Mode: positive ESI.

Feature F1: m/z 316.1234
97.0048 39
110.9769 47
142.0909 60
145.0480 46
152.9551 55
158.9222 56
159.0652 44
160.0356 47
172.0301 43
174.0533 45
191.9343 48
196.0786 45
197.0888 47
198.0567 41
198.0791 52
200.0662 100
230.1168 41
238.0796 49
Tentative composition C17H19ClN3O+. A better scan would help confirm this. Much of the strong signal is not assigned to this ion. Elutes at 3.8 min.

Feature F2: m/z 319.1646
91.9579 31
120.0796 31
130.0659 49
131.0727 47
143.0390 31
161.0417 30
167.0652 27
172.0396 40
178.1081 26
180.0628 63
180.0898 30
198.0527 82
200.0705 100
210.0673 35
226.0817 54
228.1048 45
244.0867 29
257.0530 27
The ion is C15H22F3N2O2+. Elutes at 4.0 min.
Peak assignments: 120.0796 C8H10N+; 161.0417 C7H7F2O2+; 167.0652 C10H9F2+; 180.0628 C7H9F3NO+; 226.0817 C12H11F3N+ (loss of C3H11NO2)

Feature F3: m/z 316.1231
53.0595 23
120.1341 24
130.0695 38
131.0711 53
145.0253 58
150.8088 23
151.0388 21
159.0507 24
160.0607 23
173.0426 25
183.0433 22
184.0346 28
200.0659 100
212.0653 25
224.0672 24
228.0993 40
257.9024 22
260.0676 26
Tentative composition C17H19ClN3O+. A better scan would help confirm this. Much of the strong signal is not assigned to this ion. Elutes at 4.0 min.

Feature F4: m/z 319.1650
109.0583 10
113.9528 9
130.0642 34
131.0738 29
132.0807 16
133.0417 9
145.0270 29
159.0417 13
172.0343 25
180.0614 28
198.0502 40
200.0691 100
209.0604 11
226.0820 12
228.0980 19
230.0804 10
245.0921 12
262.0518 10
[M+H]+ of C15H21F3N2O2; best candidate, uncertain: Fluvoxamine, COCCCCC(=NOCCN)c1ccc(C(F)(F)F)cc1. Elutes at 4.0 min.
Possible structures for C15H21F3N2O2 [M+H]+ (probability): Fluvoxamine, COCCCCC(=NOCCN)c1ccc(C(F)(F)F)cc1: 0.61; not listed: 0.39
Peak assignments: 109.0583 C3H7F2N2+; 133.0417 C4H6FN2O2+; 172.0343 C8H5F3N+; 180.0614 C7H9F3NO+; 200.0691 C10H9F3N+; 226.0820 C12H11F3N+ (loss of C3H11NO2); 228.0980 C12H13F3N+ (loss of C3H9NO2); 230.0804 C11H11F3NO+ (loss of C4H11NO)

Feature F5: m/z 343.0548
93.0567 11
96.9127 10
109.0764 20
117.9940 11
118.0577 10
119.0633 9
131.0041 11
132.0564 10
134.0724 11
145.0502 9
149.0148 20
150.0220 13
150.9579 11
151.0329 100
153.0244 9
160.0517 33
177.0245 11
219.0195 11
[M+H]+ of C12H14N4O4S2; best candidate, uncertain: COC(=O)NC(S)=Nc1ccccc1N=C(S)NC(=O)OC. Likely class: Benzene and substituted derivatives. Elutes at 4.0 min.
Possible structures for C12H14N4O4S2 [M+H]+ (probability): COC(=O)NC(S)=Nc1ccccc1N=C(S)NC(=O)OC: 0.61; not listed: 0.39
Peak assignments: 109.0764 C6H9N2+; 119.0633 C4H11N2S+; 132.0564 C7H6N3+; 149.0148 C7H5N2S+; 150.0220 C4H8NO3S+; 151.0329 C7H7N2S+

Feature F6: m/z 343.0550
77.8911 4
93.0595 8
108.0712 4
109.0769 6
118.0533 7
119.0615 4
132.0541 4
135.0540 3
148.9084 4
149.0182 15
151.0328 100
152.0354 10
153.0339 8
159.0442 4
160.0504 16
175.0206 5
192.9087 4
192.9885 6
[M+H]+ of C12H14N4O4S2; best candidate, uncertain: COC(=O)NC(S)=Nc1ccccc1N=C(S)NC(=O)OC. Elutes at 4.2 min.
Possible structures for C12H14N4O4S2 [M+H]+ (probability): COC(=O)NC(S)=Nc1ccccc1N=C(S)NC(=O)OC: 0.61; not listed: 0.39
Peak assignments: 109.0769 C6H9N2+; 151.0328 C7H7N2S+; 159.0442 C10H7O2+; 160.0504 C8H6N3O+; 175.0206 C10H7OS+; 192.9885 C8H5N2S2+

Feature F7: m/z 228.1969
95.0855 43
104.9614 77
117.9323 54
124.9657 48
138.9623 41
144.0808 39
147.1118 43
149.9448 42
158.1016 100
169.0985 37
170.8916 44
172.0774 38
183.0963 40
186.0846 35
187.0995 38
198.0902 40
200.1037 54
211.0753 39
Tentative composition C13H26NO2+. A better scan would help confirm this. Much of the strong signal is not assigned to this ion. Elutes at 4.5 min.

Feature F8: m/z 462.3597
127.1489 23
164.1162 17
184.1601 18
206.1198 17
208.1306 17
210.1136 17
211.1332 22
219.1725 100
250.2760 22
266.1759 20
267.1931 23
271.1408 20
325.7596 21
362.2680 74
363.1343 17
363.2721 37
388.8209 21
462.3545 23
Tentative composition C28H48NO4+. A better scan would help confirm this. Elutes at 4.7 min.
Peak assignments: 127.1489 C9H19+; 208.1306 C12H18NO2+; 210.1136 C11H16NO3+; 211.1332 C12H19O3+; 219.1725 C15H23O+; 266.1759 C15H24NO3+; 267.1931 C16H27O3+; 362.2680 C22H36NO3+; 462.3545 precursor

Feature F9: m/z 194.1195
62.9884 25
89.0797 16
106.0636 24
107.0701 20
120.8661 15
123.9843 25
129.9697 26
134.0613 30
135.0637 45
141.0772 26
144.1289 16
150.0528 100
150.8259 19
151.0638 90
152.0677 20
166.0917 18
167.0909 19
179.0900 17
[M+H]+ of C11H15NO2; best candidate, uncertain: Ethyl 4-(dimethylamino)benzoate, CCOC(=O)c1ccc(N(C)C)cc1. Much of the strong signal is not assigned to this ion. Elutes at 5.1 min.

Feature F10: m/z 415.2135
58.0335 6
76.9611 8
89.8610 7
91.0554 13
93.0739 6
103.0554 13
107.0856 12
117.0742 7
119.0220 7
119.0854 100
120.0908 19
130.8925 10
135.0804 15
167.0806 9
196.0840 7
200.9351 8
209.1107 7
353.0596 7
Tentative composition C24H31O6+. Elutes at 5.2 min.
Peak assignments: 91.0554 C7H7+; 103.0554 C8H7+; 107.0856 C8H11+; 119.0854 C9H11+; 135.0804 C9H11O+

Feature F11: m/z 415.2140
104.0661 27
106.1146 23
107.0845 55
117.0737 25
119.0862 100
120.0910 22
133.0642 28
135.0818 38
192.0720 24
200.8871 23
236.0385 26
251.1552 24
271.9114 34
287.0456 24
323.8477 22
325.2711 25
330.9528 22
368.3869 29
Tentative composition C24H31O6+. Much of the strong signal is not assigned to this ion. Elutes at 5.4 min.

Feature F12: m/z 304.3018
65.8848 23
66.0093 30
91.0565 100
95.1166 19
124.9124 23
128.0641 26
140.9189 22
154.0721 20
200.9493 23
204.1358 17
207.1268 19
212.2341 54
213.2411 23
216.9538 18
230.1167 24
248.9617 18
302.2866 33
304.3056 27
Tentative composition C21H38N+. Much of the strong signal is not assigned to this ion. Elutes at 5.4 min.

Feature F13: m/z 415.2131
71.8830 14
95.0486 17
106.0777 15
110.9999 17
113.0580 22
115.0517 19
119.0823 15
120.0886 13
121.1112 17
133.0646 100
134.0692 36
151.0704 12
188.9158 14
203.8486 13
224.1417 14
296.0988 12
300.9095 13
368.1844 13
C22H32NaO6+; most likely C22H32O6 as [M+Na]+. No structure assigned. A better scan would help confirm this. Elutes at 5.5 min.
Possible structures for C22H32O6 [M+Na]+ (probability): CC(=O)OCC(=CC(=O)O)CCC1C(C=O)=CC(O)C2C(C)(C)CCCC12C: 0.24; not listed: 0.76
Peak assignments: 95.0486 C6H7O+; 133.0646 C9H9O+

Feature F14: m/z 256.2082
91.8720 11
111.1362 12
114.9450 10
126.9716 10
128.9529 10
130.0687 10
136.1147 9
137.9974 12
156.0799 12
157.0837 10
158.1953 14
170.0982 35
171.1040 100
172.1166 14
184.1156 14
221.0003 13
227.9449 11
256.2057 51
Tentative composition C18H26N+. A better scan would help confirm this. Much of the strong signal is not assigned to this ion. Elutes at 5.6 min.

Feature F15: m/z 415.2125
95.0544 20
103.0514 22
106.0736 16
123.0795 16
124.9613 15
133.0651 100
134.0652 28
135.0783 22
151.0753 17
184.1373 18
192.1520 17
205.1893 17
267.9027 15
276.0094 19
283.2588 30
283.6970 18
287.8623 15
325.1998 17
Tentative composition C24H31O6+. A better scan would help confirm this. Much of the strong signal is not assigned to this ion. Elutes at 5.7 min.

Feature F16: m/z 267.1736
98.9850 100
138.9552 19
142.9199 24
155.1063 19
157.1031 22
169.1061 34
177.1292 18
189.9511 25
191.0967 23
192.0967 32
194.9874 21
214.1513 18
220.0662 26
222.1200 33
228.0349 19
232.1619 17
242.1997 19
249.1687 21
Tentative composition C12H28O4P+. A better scan would help confirm this. Much of the strong signal is not assigned to this ion. Elutes at 5.7 min.

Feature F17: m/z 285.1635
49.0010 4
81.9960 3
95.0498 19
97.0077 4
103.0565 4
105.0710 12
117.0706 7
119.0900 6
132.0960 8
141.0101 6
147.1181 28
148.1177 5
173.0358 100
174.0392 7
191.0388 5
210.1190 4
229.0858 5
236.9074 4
C15H26O3P+; most likely C15H25O3P as [M+H]+. No structure assigned. Likely class: Benzene and substituted derivatives. A better scan would help confirm this. Elutes at 5.9 min.
Peak assignments: 105.0710 C8H9+; 117.0706 C9H9+; 147.1181 C11H15+; 173.0358 C7H10O3P+

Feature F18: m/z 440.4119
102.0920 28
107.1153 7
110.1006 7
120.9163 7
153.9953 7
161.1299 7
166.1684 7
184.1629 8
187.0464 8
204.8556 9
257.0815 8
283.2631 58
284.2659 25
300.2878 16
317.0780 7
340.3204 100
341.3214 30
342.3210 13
C27H54NO3+; most likely C27H53NO3 as [M+H]+. No structure assigned. A better scan would help confirm this. Elutes at 6.0 min.
Possible structures for C27H53NO3 [M+H]+ (probability): CCCCCCCCCCCCCCCC(=O)OCCN1C(C)(C)CC(O)CC1(C)C (in silico): 0.16; not listed: 0.84
Peak assignments: 102.0920 C5H12NO+; 283.2631 C18H35O2+; 300.2878 C18H38NO2+; 340.3204 C21H42NO2+

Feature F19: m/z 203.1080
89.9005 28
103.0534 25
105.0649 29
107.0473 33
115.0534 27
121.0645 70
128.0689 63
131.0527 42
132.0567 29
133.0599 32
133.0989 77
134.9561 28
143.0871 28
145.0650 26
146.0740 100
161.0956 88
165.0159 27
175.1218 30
Tentative composition C13H15O2+. Much of the strong signal is not assigned to this ion. Elutes at 6.0 min.

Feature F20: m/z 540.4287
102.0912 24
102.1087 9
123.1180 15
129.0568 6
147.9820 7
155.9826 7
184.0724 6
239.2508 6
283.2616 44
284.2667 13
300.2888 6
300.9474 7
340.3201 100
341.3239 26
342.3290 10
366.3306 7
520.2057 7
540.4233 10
C31H58NO6+; most likely C31H57NO6 as [M+H]+. No structure assigned. Elutes at 6.1 min.
Possible structures for C31H57NO6 [M+H]+ (probability): CCCCCCCCCCCCCCCC(=O)OCCN1C(C)(C)CC(OC(=O)CCC(=O)O)CC1(C)C (in silico): 0.23; not listed: 0.77
Peak assignments: 102.0912 C5H12NO+; 123.1180 C9H15+; 283.2616 C18H35O2+; 300.2888 C18H38NO2+; 340.3201 C21H42NO2+; 540.4233 precursor

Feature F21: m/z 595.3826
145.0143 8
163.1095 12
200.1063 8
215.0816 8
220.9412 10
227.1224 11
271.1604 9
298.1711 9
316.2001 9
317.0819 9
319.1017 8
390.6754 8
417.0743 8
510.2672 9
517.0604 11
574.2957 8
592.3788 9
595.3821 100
Tentative composition C33H55O9+. A better scan would help confirm this. Elutes at 6.2 min.

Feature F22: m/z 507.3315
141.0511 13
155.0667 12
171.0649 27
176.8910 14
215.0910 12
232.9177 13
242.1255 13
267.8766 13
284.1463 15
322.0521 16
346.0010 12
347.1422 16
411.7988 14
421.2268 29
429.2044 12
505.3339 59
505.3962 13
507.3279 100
Tentative composition C29H47O7+. A better scan would help confirm this. Much of the strong signal is not assigned to this ion. Elutes at 6.2 min.

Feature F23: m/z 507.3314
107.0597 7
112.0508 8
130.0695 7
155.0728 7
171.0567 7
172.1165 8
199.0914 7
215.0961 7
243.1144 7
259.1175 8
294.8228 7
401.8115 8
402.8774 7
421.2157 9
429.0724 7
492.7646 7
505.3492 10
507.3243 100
Tentative composition C29H47O7+. A better scan would help confirm this. Elutes at 6.2 min.

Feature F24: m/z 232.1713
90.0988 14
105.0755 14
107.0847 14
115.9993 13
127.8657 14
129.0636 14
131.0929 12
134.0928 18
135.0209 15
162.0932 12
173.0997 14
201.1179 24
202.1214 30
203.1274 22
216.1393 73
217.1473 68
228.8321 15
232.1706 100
Tentative composition C15H22NO+. Much of the strong signal is not assigned to this ion. Elutes at 6.3 min.

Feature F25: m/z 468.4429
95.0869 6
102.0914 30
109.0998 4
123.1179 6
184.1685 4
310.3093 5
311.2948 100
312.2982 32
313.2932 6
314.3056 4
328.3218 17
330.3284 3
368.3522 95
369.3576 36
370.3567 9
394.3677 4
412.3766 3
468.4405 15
Tentatively CCCCCCCCCCCCCCCCCC(=O)OCCN1C(C)(C)CC(O)CC1(C)C or a related isomer (C29H57NO3, [M+H]+). Likely class: Fatty Acyls. Elutes at 6.4 min.
Possible structures for C29H57NO3 [M+H]+ (probability): CCCCCCCCCCCCCCCCCC(=O)OCCN1C(C)(C)CC(O)CC1(C)C: 0.61; not listed: 0.39
Peak assignments: 95.0869 C7H11+; 102.0914 C5H12NO+; 123.1179 C9H15+; 184.1685 C11H22NO+; 310.3093 C20H40NO+; 311.2948 C20H39O2+; 328.3218 C20H42NO2+; 368.3522 C23H46NO2+; 394.3677 C25H48NO2+ (loss of C4H10O); 468.4405 precursor

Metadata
Instrument: maXis
Run type: standard
Dose: 10 µM
Extract: methanol
Data set: NIH Pharmacologically Active Library
